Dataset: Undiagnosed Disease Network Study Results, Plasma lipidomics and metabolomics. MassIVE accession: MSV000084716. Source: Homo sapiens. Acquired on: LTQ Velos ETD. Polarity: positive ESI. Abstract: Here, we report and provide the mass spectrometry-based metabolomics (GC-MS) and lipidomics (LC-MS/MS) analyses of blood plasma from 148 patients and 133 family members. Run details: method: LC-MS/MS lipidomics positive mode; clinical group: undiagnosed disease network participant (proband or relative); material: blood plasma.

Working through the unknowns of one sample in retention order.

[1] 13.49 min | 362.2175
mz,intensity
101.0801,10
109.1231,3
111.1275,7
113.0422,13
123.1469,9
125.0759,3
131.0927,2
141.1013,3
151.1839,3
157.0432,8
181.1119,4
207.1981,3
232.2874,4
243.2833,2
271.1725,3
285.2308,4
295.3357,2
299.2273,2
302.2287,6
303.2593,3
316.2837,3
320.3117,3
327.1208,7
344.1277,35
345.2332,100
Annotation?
The ion is C17H32NO7+. A better scan would help confirm this.

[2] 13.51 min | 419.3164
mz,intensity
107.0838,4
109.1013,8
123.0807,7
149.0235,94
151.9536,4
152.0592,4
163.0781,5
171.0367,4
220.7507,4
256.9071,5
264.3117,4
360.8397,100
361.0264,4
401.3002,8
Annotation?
The ion is C26H43O4+. A better scan would help confirm this.

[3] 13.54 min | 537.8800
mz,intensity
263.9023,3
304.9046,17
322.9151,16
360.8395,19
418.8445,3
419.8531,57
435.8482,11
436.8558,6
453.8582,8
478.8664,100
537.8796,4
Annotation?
Reads as inorganic or metal-containing ion. Estimated probability 0.80.

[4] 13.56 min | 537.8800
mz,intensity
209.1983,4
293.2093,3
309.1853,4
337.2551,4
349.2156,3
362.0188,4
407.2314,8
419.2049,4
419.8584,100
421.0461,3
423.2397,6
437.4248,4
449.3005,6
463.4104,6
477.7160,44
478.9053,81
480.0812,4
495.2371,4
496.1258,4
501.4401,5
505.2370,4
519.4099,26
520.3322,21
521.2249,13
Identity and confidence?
Reads as inorganic or metal-containing ion. A better scan would help confirm this. Estimated probability 0.78.

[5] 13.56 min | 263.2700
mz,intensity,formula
104.9923,9,
109.1013,3,
123.0804,3,
132.1384,100,C7H18NO+
137.0963,2,
203.1069,2,
217.1221,2,
217.1590,3,
245.1172,2,
245.1535,6,
245.2263,3,
Best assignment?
Best ion formula, uncertain: C14H35N2O2+. Estimated probability 0.74.

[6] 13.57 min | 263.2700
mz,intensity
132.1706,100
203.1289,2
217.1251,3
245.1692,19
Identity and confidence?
Best ion formula, uncertain: C14H35N2O2+. A better scan would help confirm this. Some main peaks are unassigned, so the spectrum may be mixed.

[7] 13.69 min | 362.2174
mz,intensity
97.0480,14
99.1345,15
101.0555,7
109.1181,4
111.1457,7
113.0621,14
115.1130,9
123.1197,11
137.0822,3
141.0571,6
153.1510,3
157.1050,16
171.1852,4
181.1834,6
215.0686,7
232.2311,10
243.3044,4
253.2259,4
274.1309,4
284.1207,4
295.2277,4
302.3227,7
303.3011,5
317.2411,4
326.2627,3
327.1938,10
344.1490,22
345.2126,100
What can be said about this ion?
The ion is C17H32NO7+. A better scan would help confirm this.

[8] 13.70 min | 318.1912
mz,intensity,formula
95.0851,8,C7H11+
97.0646,44,C6H9O+
99.0439,100,C5H7O2+
101.0596,15,C5H9O2+
109.0649,7,C7H9O+
109.1014,4,
111.0442,7,C6H7O2+
111.0808,5,C7H11O+
113.0595,10,C6H9O2+
115.0753,34,C6H11O2+
121.1013,4,
123.0802,8,C8H11O+
125.0590,4,C7H9O2+
127.0754,4,
137.0960,5,C9H13O+
139.0757,3,
141.0913,6,C8H13O2+
142.0981,3,
145.0503,4,
149.0954,2,
157.0858,42,C8H13O3+
169.0863,8,C9H13O3+
229.1444,4,
257.9970,4,
276.0065,3,
276.8164,4,
306.9309,3,
Identity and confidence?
Ion C15H28NO6+, likely [M+NH4]+ of C15H24O6; structure open. Estimated probability 0.88.
Ranked candidates for C15H24O6 [M+NH4]+: CC=COC1C(C2COC(C)(C)O2)OC2OC(C)(C)OC21: 0.11; other: 0.89

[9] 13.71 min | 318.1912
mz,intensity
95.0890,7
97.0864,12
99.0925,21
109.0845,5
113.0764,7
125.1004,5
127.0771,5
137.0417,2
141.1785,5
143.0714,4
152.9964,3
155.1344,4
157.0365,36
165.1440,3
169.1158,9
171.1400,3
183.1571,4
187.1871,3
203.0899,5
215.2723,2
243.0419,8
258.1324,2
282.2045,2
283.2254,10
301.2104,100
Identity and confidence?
The ion is C15H28NO6+. A better scan would help confirm this. Some main peaks are unassigned, so the spectrum may be mixed.

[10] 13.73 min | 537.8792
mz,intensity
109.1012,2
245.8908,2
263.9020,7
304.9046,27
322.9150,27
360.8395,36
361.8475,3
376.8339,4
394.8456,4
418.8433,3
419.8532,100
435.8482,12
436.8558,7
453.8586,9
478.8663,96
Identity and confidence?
Reads as inorganic or metal-containing ion. Estimated probability 0.80.

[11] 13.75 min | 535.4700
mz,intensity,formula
93.0697,2,C7H9+
95.0854,14,C7H11+
97.1010,8,C7H13+
107.0855,2,C8H11+
109.1012,15,C8H13+
111.0803,1,C7H11O+
111.1168,5,C8H15+
121.1013,10,C9H13+
123.1170,7,C9H15+
125.0962,1,C8H13O+
125.1329,1,C9H17+
135.1170,9,C10H15+
137.1327,3,C10H17+
139.1120,1,C9H15O+
149.1328,3,C11H17+
151.1478,1,C11H19+
153.1277,1,C10H17O+
191.1799,6,C14H23+
209.1902,14,C14H25O+
235.2422,1,C17H31+
253.2530,7,C17H33O+
302.9076,1,
320.9206,1,
358.8427,1,
417.8581,3,
433.8490,1,
476.8708,7,
535.4722,100,C34H63O4+ precursor
Annotation?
Best ion formula, uncertain: C34H63O4+.

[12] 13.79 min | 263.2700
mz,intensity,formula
104.9922,9,
132.1384,100,C7H18NO+
203.1064,3,
217.1227,2,
217.1597,3,
245.1174,3,
245.1540,6,
245.1902,3,
245.2267,3,
Identity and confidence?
Best ion formula, uncertain: C14H35N2O2+. Estimated probability 0.74.

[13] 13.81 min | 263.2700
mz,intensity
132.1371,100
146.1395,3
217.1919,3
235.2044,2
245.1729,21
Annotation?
Best ion formula, uncertain: C14H35N2O2+. A better scan would help confirm this.

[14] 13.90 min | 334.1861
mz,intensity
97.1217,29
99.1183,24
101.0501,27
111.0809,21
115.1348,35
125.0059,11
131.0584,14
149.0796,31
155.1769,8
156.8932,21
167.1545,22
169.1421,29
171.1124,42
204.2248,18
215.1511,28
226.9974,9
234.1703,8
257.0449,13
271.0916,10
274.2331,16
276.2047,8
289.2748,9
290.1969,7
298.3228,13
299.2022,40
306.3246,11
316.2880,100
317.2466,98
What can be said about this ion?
Best ion formula, uncertain: C15H28NO7+. A better scan would help confirm this.

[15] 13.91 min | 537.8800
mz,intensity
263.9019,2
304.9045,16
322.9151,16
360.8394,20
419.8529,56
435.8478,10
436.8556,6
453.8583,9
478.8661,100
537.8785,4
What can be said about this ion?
Reads as inorganic or metal-containing ion. Estimated probability 0.80.

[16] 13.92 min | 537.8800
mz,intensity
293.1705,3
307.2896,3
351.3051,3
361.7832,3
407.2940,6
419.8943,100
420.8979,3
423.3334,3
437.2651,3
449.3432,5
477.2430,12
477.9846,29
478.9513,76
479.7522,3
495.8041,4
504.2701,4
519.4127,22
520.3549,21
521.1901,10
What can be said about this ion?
Reads as inorganic or metal-containing ion. A better scan would help confirm this. Estimated probability 0.78.

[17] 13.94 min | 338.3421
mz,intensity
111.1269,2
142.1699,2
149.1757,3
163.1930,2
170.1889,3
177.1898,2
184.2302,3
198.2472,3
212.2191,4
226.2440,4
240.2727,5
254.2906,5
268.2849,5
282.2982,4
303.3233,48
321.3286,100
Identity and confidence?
Best ion formula, uncertain: C22H44NO+. A better scan would help confirm this. Some main peaks are unassigned, so the spectrum may be mixed.

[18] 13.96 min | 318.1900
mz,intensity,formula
95.0855,6,C7H11+
97.0647,44,C6H9O+
99.0439,100,C5H7O2+
101.0595,15,C5H9O2+
109.0651,5,C7H9O+
109.1012,4,
111.0443,4,
111.0813,3,
113.0597,13,C6H9O2+
115.0753,36,C6H11O2+
121.1017,3,
123.0801,10,C8H11O+
125.0600,4,C7H9O2+
125.0964,3,
127.0753,6,C7H11O2+
137.0962,5,C9H13O+
141.0911,9,C8H13O2+
142.0984,2,
143.0692,3,
145.0492,4,
153.0916,3,
157.0861,48,C8H13O3+
169.0867,7,C9H13O3+
203.0920,3,
276.8188,5,
294.8310,4,
300.1923,2,
318.1885,8,C15H28NO6+ precursor
Best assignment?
Ion C15H28NO6+, likely [M+NH4]+ of C15H24O6; structure open. Estimated probability 0.87.
Ranked candidates for C15H24O6 [M+NH4]+: CC=COC1C(C2COC(C)(C)O2)OC2OC(C)(C)OC21: 0.11; other: 0.89

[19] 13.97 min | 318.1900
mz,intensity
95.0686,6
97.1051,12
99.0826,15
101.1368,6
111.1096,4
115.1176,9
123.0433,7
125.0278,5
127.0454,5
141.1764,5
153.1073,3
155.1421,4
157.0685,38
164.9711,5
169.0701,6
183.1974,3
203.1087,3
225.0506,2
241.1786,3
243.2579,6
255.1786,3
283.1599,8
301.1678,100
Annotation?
The ion is C15H28NO6+. A better scan would help confirm this.
